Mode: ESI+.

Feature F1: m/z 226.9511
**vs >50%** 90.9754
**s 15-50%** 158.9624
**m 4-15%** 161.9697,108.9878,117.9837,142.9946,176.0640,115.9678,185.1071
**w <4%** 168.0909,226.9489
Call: Reads as inorganic or metal-containing ion. RT 535 s.

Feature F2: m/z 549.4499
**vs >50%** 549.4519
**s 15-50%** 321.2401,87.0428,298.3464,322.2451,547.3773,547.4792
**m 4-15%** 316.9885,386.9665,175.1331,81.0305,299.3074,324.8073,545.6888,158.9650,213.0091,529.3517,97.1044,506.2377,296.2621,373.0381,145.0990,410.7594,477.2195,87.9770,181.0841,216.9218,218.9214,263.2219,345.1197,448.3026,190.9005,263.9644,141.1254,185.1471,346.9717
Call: Ion formula probably C32H62NaO5+. This ion alone may not settle the call. RT 520 s.

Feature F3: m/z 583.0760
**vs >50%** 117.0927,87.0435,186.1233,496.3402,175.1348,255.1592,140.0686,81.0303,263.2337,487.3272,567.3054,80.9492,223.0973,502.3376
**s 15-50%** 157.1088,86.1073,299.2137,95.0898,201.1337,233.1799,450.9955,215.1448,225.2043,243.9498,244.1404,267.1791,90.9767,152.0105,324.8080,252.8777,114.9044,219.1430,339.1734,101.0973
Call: Reads as inorganic or metal-containing ion. This scan alone may not settle the call. RT 529 s.

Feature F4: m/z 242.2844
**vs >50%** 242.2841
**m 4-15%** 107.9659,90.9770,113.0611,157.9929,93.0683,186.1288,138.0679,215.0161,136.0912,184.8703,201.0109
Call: Ion formula probably C16H36N+. RT 534 s.

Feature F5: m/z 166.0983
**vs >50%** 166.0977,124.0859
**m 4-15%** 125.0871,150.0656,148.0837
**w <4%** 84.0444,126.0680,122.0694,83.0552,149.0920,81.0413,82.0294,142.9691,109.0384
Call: C8H12N3O+; most likely C8H11N3O as [M+H]+. No structure assigned. RT 511 s.
Peaks:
- m/z 166.0977 precursor
- m/z 150.0656 C7H8N3O+ (CH4 lost)
- m/z 124.0859 C6H10N3+ (C2H2O lost)
Chance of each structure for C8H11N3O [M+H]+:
- N-(2,4-diaminophenyl)acetamide, CC(=O)Nc1ccc(N)cc1N (0.06)
- CC(=O)Nc1ccc(C)c(N)n1 (in silico) (0.05)
- CC(=O)Nc1nc(N)ccc1C (in silico) (0.04)
- CC(=O)Nc1cc(C)cc(N)n1 (in silico) (0.04)
- other (0.81)

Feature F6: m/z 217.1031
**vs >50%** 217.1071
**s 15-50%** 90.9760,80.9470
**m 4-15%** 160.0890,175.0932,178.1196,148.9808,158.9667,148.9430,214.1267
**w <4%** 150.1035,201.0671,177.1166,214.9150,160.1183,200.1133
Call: Reads as inorganic or metal-containing ion. This scan alone may not settle the call. RT 542 s.

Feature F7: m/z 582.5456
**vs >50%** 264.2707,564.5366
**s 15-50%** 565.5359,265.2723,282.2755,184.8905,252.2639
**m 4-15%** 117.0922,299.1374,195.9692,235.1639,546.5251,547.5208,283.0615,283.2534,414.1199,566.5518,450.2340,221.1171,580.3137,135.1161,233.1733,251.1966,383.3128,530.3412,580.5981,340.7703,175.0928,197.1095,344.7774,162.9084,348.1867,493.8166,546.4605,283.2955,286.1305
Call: Ion formula C36H72NO4+; adduct and structure open. This scan alone may not settle the call. RT 522 s.

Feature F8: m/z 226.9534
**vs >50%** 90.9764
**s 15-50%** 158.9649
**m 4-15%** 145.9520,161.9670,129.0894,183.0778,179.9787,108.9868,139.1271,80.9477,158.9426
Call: Reads as inorganic or metal-containing ion. RT 539 s.

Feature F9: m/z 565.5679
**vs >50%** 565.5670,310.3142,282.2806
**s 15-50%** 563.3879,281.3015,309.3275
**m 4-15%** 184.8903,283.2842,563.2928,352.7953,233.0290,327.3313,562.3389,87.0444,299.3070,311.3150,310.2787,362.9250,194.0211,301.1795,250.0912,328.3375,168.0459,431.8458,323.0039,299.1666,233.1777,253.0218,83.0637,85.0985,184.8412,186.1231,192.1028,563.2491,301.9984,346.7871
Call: Ion formula probably C36H73N2O2+. RT 528 s.

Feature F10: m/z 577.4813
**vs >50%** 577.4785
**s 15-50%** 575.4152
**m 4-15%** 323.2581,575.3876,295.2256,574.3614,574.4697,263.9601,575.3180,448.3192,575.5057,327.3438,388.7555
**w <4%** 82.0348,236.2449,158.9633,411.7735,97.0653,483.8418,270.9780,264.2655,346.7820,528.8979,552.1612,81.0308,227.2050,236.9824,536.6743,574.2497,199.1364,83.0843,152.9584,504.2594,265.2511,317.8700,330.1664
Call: Ion formula probably C36H65O5+. This scan alone may not settle the call. RT 538 s.

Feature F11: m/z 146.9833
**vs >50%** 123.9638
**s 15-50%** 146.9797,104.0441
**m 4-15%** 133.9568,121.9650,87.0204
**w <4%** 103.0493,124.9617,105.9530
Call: Reads as inorganic or metal-containing ion. RT 536 s.

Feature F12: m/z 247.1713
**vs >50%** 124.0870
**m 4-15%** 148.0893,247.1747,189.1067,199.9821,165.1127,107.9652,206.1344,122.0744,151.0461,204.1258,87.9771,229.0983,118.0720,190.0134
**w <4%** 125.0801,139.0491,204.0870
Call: Ion formula probably C16H23O2+. This scan alone may not settle the call. RT 511 s.

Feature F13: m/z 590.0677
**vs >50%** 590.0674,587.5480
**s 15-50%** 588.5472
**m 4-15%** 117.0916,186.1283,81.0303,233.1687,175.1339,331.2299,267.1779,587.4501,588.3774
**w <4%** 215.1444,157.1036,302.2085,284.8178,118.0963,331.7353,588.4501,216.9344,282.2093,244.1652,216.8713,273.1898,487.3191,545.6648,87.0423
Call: Reads as inorganic or metal-containing ion. RT 527 s.

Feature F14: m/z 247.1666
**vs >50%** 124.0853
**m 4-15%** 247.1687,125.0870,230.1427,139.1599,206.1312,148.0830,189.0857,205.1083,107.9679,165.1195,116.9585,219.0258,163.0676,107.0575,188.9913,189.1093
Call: Ion formula probably C12H19N6+. This scan alone may not settle the call. Some main peaks are unassigned, so the spectrum may be mixed. RT 512 s.

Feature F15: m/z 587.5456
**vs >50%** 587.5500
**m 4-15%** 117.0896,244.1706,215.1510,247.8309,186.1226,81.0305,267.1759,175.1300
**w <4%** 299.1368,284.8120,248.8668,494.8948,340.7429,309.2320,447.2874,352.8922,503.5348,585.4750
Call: Ion formula probably C36H72N2NaO2+. This ion alone may not settle the call. RT 529 s.

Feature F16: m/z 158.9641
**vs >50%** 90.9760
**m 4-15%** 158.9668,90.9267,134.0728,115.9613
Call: Reads as salt cluster ion (C2H2O4Na3+). This scan alone may not settle the call. RT 534 s.

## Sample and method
Sample origin: Homo sapiens
Instrument: impact
Preparation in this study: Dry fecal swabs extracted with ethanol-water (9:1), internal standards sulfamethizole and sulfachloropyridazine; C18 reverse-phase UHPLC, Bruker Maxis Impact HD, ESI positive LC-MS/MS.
Time: day 6
Material: feces
Extract: ethanol-water (9:1)
Clinical group: healthy
Method: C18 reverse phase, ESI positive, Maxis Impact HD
Dataset: Malawi Legume Study
Tags: Stool, metabolomics
